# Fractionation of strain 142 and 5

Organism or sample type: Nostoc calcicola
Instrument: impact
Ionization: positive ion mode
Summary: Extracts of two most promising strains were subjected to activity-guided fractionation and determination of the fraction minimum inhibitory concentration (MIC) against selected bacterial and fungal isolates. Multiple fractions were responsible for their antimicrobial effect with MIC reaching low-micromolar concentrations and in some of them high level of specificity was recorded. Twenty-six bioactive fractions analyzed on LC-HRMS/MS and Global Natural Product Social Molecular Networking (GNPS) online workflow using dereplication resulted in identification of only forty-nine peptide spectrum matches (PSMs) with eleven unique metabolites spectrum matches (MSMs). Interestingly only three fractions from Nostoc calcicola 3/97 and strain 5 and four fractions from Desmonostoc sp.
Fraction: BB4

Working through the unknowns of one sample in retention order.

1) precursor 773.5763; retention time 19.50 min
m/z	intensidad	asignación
102.069	16
115.076	12	C6H11O2+
117.092	100	C6H13O2+
124.082	20
133.087	81
144.079	33
146.095	10
155.101	15
166.091	27
175.135	58	C9H19O3+
177.115	59
188.104	34
199.127	17
210.118	18
221.141	20
232.133	13
233.177	18
254.145	10
-> Best ion formula, uncertain: C39H81O14+. This scan alone may not settle the call.

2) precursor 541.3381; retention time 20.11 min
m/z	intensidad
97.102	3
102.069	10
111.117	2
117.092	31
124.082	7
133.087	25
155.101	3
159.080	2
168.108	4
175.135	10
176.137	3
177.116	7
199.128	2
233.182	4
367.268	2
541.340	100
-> Fragments with one fitting formula: 111.117 C8H15+, 97.102 C7H13+. Formula: undetermined. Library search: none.

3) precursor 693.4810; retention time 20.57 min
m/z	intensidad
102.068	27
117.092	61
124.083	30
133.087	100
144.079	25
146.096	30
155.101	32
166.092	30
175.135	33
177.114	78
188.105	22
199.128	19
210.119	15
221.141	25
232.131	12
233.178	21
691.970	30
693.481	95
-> Formula: undetermined. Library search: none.

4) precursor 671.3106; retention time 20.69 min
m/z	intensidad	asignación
102.069	32
117.092	78	C6H13O2+
124.082	34
133.087	100
144.079	29
146.095	26
155.100	32
166.092	26
175.135	38	C9H19O3+
177.114	77
188.105	19	C7H14N3O3+
199.127	16
221.140	25
233.176	14
653.304	20	C37H41N4O7+ (H2O lost)
669.296	23
669.646	13
671.312	57	precursor
-> Best ion formula, uncertain: C37H43N4O8+. The call may need more than this one scan.

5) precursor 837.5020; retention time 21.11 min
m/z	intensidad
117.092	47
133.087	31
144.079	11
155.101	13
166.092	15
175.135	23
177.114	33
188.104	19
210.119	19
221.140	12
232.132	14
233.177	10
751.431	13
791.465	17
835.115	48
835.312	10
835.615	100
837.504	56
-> Mass differences fit C2H6O to 791.465. Formula: undetermined. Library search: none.

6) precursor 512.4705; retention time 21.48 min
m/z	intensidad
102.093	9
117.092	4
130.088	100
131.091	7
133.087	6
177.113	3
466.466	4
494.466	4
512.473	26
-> Ranked ion formulas (unconfirmed): C31H62NO4+ 0.86. Top candidate: [M+H]+ of C31H61NO4. If C31H62NO4+: fragments: 494.466 C31H60NO3+, 130.088 C6H12NO2+, 117.092 C6H13O2+, 102.093 C5H12NO+. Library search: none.

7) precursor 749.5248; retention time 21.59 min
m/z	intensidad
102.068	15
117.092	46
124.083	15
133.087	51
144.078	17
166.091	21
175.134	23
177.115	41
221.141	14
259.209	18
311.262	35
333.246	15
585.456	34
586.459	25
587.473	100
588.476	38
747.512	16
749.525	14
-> Mass differences fit C6H10O5 to 587.473. Formula: undetermined. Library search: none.

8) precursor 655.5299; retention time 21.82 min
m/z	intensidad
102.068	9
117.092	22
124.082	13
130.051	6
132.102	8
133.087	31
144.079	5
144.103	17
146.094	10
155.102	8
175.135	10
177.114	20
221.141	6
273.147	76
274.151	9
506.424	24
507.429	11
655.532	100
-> Ranked ion formulas (unconfirmed): C37H71N2O7+ 0.22. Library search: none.
